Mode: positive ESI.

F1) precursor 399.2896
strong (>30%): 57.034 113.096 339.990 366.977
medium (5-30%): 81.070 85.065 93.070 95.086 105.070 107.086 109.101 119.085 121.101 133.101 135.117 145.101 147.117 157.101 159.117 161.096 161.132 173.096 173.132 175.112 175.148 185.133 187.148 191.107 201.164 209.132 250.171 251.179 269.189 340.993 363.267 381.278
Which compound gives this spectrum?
By mass alone: 113.096 C7H13O+, 95.086 C7H11+, 81.070 C6H9+. RT 5.4 min.

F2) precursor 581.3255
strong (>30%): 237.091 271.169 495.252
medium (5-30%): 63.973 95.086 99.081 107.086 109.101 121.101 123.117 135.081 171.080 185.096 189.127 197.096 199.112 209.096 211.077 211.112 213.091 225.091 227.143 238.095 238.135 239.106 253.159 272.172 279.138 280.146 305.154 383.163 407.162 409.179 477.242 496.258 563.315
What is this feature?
By mass alone: 135.081 C9H11O+, 107.086 C8H11+, 99.081 C6H11O+. RT 5.5 min.

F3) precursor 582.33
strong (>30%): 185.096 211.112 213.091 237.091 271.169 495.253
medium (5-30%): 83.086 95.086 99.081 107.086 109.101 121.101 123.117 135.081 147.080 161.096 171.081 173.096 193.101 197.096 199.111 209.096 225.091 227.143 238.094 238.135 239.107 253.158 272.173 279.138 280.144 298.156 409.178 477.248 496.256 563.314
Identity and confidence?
By mass alone: 135.081 C9H11O+, 99.081 C6H11O+, 83.086 C6H11+. RT 5.5 min.

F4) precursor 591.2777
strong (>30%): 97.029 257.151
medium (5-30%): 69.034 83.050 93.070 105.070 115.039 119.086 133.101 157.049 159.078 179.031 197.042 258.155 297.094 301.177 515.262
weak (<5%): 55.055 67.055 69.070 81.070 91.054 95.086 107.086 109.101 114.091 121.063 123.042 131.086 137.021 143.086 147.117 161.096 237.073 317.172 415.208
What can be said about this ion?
By mass alone: 115.039 C5H7O3+, 97.029 C5H5O2+, 83.050 C5H7O+. RT 5.5 min.

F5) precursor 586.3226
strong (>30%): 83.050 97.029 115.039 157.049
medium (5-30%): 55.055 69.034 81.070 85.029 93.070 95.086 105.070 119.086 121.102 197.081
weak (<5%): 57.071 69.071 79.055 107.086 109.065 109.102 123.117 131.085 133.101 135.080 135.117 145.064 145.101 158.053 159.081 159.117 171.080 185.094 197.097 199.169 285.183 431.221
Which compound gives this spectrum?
By mass alone: 157.049 C7H9O4+, 115.039 C5H7O3+, 97.029 C5H5O2+. RT 5.5 min.

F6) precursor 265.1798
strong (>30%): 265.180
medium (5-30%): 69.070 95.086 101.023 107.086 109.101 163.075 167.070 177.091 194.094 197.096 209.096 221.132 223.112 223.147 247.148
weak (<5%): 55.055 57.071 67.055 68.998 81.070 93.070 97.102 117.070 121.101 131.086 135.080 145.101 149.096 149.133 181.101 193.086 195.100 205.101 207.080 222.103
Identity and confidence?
By mass alone: 101.023 C4H5O3+, 95.086 C7H11+, 69.070 C5H9+. RT 5.5 min.

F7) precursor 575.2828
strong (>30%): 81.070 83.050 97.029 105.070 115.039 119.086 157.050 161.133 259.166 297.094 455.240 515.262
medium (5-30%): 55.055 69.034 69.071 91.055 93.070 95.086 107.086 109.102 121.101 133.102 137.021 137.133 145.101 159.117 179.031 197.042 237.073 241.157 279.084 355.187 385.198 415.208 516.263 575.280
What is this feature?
By mass alone: 161.133 C12H17+, 115.039 C5H7O3+, 97.029 C5H5O2+. RT 5.6 min.

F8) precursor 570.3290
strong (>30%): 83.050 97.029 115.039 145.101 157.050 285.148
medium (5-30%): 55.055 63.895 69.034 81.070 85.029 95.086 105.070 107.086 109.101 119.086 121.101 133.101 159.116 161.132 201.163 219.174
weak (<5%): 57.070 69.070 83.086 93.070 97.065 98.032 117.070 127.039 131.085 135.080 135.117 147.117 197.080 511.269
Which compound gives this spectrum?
By mass alone: 157.050 C7H9O4+, 115.039 C5H7O3+, 97.029 C5H5O2+. RT 5.6 min.

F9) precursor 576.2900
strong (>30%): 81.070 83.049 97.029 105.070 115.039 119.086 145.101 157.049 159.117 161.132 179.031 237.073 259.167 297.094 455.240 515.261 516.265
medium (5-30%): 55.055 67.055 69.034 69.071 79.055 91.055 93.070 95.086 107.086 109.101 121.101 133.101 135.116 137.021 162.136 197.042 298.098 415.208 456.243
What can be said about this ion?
By mass alone: 161.132 C12H17+, 115.039 C5H7O3+, 97.029 C5H5O2+. RT 5.6 min.

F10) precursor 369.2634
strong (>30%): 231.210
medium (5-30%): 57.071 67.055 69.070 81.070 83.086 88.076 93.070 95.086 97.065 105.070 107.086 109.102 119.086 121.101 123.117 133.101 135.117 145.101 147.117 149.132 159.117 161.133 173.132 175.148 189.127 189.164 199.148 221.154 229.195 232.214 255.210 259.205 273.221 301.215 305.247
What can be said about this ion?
By mass alone: 95.086 C7H11+, 81.070 C6H9+, 69.070 C5H9+. RT 5.6 min.

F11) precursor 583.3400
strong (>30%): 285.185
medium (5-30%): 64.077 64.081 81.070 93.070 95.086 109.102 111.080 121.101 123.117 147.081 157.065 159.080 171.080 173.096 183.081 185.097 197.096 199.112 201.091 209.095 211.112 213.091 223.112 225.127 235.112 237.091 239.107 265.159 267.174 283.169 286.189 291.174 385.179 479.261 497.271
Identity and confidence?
By mass alone: 109.102 C8H13+, 95.086 C7H11+, 81.070 C6H9+. RT 5.7 min.

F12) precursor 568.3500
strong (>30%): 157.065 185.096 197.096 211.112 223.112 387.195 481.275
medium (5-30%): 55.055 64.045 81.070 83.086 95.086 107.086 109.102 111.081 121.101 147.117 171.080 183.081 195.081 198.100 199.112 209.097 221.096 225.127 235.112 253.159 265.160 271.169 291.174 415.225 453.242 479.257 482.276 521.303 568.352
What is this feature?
By mass alone: 111.081 C7H11O+, 109.102 C8H13+, 95.086 C7H11+. RT 5.7 min.

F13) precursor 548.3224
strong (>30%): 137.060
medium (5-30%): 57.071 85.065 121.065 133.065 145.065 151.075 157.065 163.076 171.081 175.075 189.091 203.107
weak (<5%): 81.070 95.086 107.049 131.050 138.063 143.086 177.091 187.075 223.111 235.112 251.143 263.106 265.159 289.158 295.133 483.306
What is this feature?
By mass alone: 121.065 C8H9O+, 85.065 C5H9O+. RT 5.8 min.

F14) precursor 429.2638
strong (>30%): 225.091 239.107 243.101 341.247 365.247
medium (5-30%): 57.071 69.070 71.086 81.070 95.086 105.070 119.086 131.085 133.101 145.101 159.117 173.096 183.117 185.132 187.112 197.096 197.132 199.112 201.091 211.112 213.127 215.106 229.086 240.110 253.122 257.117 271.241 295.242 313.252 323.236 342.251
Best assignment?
By mass alone: 145.101 C11H13+, 119.086 C9H11+, 105.070 C8H9+. RT 5.9 min.

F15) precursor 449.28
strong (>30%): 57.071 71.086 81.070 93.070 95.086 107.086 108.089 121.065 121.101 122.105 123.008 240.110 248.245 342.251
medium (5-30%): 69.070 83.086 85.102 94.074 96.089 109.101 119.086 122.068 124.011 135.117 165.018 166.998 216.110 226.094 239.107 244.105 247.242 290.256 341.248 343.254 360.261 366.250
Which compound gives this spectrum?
By mass alone: 121.065 C8H9O+, 107.086 C8H11+, 95.086 C7H11+. RT 5.9 min.

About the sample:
Species: Euphorbiaceae
Instrument: Q-Exactive Plus
Preparation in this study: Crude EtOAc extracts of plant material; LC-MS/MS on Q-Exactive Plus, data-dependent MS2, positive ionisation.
Method: Q-Exactive Plus, ddMS2, positive mode
Material: plant crude extract
Extract: ethyl acetate
Setting: New Caledonia
Dataset: New Caledonian Euphorbiaceae part2
